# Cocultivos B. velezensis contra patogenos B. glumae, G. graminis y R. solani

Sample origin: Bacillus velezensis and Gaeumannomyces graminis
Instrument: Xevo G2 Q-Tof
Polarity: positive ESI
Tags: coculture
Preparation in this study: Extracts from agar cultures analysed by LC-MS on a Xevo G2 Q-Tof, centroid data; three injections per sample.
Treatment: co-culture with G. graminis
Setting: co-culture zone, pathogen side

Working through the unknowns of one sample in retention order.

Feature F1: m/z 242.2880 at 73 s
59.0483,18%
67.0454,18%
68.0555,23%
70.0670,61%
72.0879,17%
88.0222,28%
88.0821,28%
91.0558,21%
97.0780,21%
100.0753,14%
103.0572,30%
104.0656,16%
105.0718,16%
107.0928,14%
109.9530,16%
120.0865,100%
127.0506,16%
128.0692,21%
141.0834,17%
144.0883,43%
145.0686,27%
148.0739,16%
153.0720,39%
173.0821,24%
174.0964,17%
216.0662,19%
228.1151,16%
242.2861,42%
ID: Formula: undetermined. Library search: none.

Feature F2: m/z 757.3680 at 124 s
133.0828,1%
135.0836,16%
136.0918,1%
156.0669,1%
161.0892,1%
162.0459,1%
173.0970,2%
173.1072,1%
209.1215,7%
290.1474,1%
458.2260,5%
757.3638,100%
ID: Fragments with one fitting formula: 156.0669 C7H10NO3+. Formula: undetermined. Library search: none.

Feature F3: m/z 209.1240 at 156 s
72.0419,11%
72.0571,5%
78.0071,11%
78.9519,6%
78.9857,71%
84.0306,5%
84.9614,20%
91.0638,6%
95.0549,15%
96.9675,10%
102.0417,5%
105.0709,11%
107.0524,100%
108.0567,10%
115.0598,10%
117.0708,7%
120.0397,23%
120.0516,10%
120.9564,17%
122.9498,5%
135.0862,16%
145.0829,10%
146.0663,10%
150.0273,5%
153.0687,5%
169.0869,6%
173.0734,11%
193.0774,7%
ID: Formula: undetermined. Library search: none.
